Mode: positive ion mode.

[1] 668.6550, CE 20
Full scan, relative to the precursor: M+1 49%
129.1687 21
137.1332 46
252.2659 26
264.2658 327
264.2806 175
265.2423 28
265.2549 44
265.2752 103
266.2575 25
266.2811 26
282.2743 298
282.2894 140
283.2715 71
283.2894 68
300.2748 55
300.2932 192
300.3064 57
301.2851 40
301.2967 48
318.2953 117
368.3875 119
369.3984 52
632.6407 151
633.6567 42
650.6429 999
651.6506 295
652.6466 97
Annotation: Likely the lipid Cer 42:0;O3 (C42H85NO4, [M+H]+). Retention 6.1 min.
Annotated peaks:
- 137.1332: C10H17+
- 264.2658: C18H34N+
- 265.2549: C18H33O+
- 368.3875: C24H50NO+
- 632.6407: C42H82NO2+ (2 H2O lost)
- 650.6429: C42H84NO3+ (H2O lost)

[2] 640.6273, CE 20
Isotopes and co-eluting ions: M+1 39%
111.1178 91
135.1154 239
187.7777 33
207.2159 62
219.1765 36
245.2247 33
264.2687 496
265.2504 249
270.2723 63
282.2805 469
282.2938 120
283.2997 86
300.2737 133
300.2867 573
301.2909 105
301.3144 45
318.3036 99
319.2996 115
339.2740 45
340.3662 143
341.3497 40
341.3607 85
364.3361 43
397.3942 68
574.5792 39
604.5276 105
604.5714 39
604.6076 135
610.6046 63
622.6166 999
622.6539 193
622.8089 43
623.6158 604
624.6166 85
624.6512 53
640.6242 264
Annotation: Ion formula probably C40H82NO4+. Class: Sphingolipids. Retention 5.6 min.
Annotated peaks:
- 111.1178: C8H15+
- 135.1154: C10H15+
- 264.2687: C18H34N+
- 265.2504: C18H33O+
- 282.2805: C18H36NO+
- 283.2997: C19H39O+
- 300.2867: C18H38NO2+
- 318.3036: C18H40NO3+
- 319.2996: C22H39O+
- 604.6076: C40H78NO2+ (2 H2O lost)
- 622.6166: C40H80NO3+ (H2O lost)
- 640.6242: C40H82NO4+ (precursor)

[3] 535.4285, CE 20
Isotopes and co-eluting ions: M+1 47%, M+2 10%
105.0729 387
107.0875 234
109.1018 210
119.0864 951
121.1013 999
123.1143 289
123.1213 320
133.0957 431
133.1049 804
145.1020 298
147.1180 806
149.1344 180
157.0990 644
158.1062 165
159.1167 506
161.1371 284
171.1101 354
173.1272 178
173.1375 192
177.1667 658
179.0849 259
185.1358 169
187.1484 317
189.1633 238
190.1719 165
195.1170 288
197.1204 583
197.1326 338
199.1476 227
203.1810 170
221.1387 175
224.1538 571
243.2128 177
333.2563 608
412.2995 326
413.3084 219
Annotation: Ion formula probably C40H55+. Retention 5.4 min.
Annotated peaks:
- 109.1018: C8H13+
- 119.0864: C9H11+
- 145.1020: C11H13+
- 147.1180: C11H15+
- 159.1167: C12H15+
- 179.0849: C14H11+
- 187.1484: C14H19+
- 189.1633: C14H21+
- 195.1170: C15H15+
- 197.1326: C15H17+
- 199.1476: C15H19+
- 203.1810: C15H23+
- 243.2128: C18H27+
- 333.2563: C25H33+

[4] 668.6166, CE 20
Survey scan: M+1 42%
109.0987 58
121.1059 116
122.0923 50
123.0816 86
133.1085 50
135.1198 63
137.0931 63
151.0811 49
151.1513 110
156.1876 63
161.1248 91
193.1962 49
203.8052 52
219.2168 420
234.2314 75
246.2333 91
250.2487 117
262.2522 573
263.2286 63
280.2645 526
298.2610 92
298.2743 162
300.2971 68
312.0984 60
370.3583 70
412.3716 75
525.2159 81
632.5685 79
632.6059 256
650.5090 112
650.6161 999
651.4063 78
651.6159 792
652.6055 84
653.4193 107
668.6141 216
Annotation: Ion formula probably C41H82NO5+. Retention 5.4 min.

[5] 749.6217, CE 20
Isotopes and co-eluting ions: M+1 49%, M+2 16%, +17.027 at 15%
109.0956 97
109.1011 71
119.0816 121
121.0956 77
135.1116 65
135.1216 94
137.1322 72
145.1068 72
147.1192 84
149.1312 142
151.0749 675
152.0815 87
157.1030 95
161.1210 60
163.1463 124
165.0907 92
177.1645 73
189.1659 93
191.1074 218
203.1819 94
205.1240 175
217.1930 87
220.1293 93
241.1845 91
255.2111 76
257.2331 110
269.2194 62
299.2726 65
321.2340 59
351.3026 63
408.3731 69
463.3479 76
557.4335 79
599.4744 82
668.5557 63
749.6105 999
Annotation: Ion formula probably C53H81O2+. A better scan would help confirm this. Retention 5.4 min.
Annotated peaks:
- 109.1011: C8H13+
- 137.1322: C10H17+
- 149.1312: C11H17+
- 151.0749: C9H11O2+
- 157.1030: C12H13+
- 165.0907: C10H13O2+
- 177.1645: C13H21+
- 189.1659: C14H21+
- 191.1074: C12H15O2+
- 205.1240: C13H17O2+
- 217.1930: C16H25+
- 255.2111: C19H27+
- 299.2726: C22H35+
- 351.3026: C26H39+
- 557.4335: C39H57O2+
Chance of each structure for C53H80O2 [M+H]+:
- Plastoquinone, CC(C)=CCCC(C)=CCCC(C)=CCCC(C)=CCCC(C)=CCCC(C)=CCCC(C)=CCCC(C)=CCCC(C)=CCC1=CC(=O)C(C)=C(C)C1=O 15%
- none of these 85%

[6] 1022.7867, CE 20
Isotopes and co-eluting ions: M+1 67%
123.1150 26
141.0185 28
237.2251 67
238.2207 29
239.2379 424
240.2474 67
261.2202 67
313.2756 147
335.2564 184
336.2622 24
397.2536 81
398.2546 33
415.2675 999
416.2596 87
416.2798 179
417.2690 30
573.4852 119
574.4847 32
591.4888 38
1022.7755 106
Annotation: Tentatively CCC=CCC=CCC=CCCCCCCCC(=O)OCC(COC1OC(C(=O)O)C(O)C(O)C1OC(=O)CCCCCCCCCCCCCCC)OC(=O)CCCCCCCCCCCCCCC or a related isomer (C59H104O12, [M+NH4]+). Retention 6.1 min.
Annotated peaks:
- 239.2379: C16H31O+
- 261.2202: C18H29O+
- 313.2756: C19H37O3+
- 335.2564: C21H35O3+
- 397.2536: C29H33O+
- 416.2798: C25H38NO4+
- 573.4852: C37H65O4+
- 1022.7755: C59H108NO12+ (precursor)
Chance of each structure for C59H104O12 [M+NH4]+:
- CCC=CCC=CCC=CCCCCCCCC(=O)OCC(COC1OC(C(=O)O)C(O)C(O)C1OC(=O)CCCCCCCCCCCCCCC)OC(=O)CCCCCCCCCCCCCCC 59%
- none of these 41%

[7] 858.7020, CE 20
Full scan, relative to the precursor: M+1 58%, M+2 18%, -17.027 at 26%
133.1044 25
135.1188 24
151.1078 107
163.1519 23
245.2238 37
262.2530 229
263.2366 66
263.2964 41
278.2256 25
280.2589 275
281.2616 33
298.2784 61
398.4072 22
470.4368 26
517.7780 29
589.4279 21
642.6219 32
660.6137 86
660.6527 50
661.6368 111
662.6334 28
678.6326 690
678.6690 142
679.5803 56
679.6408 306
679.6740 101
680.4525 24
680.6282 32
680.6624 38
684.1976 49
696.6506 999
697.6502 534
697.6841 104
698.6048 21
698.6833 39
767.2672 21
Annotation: Ion C49H96NO10+, likely [M+H]+ of C49H95NO10; structure open. A better scan would help confirm this. Retention 5.5 min.
Annotated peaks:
- 262.2530: C18H32N+
- 263.2366: C18H31O+
- 660.6137: C39H82NO6+
- 679.5803: C42H79O6+
- 679.6408: C47H83O2+
- 679.6740: C48H87O+
- 696.6506: C43H86NO5+
- 697.6502: C47H85O3+
- 697.6841: C48H89O2+

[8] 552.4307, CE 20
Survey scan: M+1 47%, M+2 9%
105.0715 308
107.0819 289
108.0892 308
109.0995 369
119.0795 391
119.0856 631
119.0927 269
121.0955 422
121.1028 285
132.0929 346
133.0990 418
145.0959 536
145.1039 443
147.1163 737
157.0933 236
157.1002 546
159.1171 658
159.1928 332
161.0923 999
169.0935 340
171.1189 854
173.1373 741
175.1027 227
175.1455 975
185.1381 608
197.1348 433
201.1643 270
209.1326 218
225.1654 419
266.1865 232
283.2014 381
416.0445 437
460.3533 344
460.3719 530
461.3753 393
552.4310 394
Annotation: Low-mass fragments fit 145.0959 C6H13N2O2+. No confident formula. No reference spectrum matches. Retention 5.3 min.

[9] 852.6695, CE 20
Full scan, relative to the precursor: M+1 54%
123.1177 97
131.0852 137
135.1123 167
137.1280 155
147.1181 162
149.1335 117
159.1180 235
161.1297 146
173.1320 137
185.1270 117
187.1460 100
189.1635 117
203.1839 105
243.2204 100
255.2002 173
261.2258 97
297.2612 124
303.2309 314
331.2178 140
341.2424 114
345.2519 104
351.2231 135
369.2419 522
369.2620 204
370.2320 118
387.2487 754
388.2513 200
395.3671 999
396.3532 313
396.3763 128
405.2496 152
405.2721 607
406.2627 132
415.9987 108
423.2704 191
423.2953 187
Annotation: Low-mass fragments fit 149.1335 C11H17+, 123.1177 C9H15+. No confident formula. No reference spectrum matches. Retention 5.3 min.

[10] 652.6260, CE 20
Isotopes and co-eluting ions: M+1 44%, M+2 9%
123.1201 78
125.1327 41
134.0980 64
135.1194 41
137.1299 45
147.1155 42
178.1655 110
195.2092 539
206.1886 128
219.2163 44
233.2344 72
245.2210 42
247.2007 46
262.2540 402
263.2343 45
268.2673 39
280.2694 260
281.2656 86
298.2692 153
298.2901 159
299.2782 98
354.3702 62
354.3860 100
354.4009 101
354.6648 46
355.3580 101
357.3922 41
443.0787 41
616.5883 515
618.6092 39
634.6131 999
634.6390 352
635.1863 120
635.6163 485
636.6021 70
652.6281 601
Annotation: A weak lead: Cer 41:1;O3, C41H81NO4, [M+H]+. A better scan would help confirm this. Retention 5.7 min.
Annotated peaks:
- 125.1327: C9H17+
- 134.0980: C9H12N+
- 147.1155: C11H15+
- 195.2092: C14H27+
- 206.1886: C14H24N+
- 262.2540: C18H32N+
- 263.2343: C18H31O+
- 354.3702: C23H48NO+
- 355.3580: C23H47O2+
- 634.6131: C41H80NO3+ (H2O lost)
- 652.6281: C41H82NO4+ (precursor)

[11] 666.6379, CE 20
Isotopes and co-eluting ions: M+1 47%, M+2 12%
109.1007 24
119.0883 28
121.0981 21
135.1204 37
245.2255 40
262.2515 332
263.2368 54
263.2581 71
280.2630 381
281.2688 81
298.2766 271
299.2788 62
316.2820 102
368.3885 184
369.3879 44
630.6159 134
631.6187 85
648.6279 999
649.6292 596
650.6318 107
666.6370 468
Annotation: A weak lead: Cer 42:1;O3, C42H83NO4, [M+H]+. Retention 5.9 min.
Annotated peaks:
- 262.2515: C18H32N+
- 263.2368: C18H31O+
- 280.2630: C18H34NO+
- 298.2766: C18H36NO2+
- 316.2820: C18H38NO3+
- 368.3885: C24H50NO+
- 630.6159: C42H80NO2+ (2 H2O lost)
- 648.6279: C42H82NO3+ (H2O lost)
- 666.6370: C42H84NO4+ (precursor)

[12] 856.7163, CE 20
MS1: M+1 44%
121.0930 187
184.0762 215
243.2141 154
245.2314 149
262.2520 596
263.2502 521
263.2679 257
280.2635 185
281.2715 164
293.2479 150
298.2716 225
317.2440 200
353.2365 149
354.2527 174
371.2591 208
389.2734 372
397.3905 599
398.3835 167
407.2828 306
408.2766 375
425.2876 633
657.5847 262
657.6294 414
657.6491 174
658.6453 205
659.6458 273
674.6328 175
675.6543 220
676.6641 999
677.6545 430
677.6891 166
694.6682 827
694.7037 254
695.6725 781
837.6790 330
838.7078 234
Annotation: Neutral losses: H2O to 838.7078, C6H10O5 to 694.6682. No confident formula. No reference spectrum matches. Retention 5.9 min.

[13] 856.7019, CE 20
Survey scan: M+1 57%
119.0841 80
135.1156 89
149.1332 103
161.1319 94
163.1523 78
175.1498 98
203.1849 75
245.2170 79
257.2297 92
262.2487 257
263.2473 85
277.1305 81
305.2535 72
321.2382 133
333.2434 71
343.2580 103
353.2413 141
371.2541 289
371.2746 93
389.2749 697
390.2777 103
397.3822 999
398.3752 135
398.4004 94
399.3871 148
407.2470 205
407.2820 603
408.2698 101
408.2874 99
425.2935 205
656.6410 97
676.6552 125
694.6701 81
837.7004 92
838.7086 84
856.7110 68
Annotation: Ion formula C53H94NO7+; adduct and structure open. Class: Steroids and steroid derivatives. A better scan would help confirm this. Retention 5.9 min.
Annotated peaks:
- 119.0841: C9H11+
- 135.1156: C10H15+
- 149.1332: C11H17+
- 161.1319: C12H17+
- 175.1498: C13H19+
- 333.2434: C21H33O3+
- 371.2541: C24H35O3+
- 371.2746: C28H35+
- 397.3822: C29H49+
- 398.4004: C25H52NO2+
- 656.6410: C44H82NO2+
- 676.6552: C44H86NO3+
- 694.6701: C44H88NO4+
- 856.7110: C53H94NO7+ (precursor)

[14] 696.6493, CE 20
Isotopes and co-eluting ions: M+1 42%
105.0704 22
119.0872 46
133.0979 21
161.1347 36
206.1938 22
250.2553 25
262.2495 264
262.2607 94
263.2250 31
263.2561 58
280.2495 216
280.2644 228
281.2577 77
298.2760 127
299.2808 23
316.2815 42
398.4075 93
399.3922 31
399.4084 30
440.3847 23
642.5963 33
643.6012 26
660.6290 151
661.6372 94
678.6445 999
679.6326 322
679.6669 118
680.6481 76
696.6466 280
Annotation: Likely the lipid Cer 43:1;O4 (C43H85NO5, [M+H]+). Retention 5.9 min.
Annotated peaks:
- 119.0872: C9H11+
- 280.2644: C18H34NO+
- 298.2760: C18H36NO2+
- 316.2815: C18H38NO3+
- 660.6290: C43H82NO3+ (2 H2O lost)
- 678.6445: C43H84NO4+ (H2O lost)
- 696.6466: C43H86NO5+ (precursor)

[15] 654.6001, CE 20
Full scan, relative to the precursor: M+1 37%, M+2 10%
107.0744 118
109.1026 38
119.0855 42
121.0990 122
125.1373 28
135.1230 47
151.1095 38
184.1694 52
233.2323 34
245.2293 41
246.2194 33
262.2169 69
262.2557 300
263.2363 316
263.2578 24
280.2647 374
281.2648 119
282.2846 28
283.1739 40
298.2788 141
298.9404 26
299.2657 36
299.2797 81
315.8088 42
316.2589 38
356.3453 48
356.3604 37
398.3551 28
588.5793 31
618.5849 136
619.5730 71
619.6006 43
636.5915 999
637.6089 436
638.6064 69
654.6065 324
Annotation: Ion C40H80NO5+, likely [M+H]+ of C40H79NO5; structure open. A better scan would help confirm this. Retention 5.2 min.
Annotated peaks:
- 119.0855: C9H11+
- 184.1694: C11H22NO+
- 262.2169: C17H28NO+
- 262.2557: C18H32N+
- 263.2363: C18H31O+
- 280.2647: C18H34NO+
- 618.5849: C40H76NO3+ (2 H2O lost)
- 619.5730: C40H75O4+ (H2O + NH3 lost)
- 636.5915: C40H78NO4+ (H2O lost)
- 654.6065: C40H80NO5+ (precursor)

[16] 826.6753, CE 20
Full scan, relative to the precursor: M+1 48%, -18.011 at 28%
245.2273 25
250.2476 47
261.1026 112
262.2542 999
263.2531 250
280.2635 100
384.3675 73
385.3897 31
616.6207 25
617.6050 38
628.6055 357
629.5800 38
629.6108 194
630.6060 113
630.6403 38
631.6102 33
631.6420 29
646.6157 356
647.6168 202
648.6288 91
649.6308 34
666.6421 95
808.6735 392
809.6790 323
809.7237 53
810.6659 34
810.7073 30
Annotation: A weak lead: HexCer 42:2;O3, C48H91NO9, [M+H]+. Retention 5.4 min.
Annotated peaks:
- 262.2542: C18H32N+
- 280.2635: C18H34NO+
- 628.6055: C42H78NO2+
- 629.6108: C39H81O5+
- 630.6060: C38H80NO5+
- 646.6157: C42H80NO3+
- 647.6168: C46H79O+
- 648.6288: C42H82NO3+
- 666.6421: C42H84NO4+
- 808.6735: C48H90NO8+ (H2O lost)

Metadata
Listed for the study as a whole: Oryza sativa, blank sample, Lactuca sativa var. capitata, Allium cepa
Acquired on: Waters Xevo G2 Q-Tof
Run details: organism: Cucurbita pepo var. melopepo; cultivar: Diner; growth med: soil (promix and vermiculite); tissue: leaf, stem
Dataset: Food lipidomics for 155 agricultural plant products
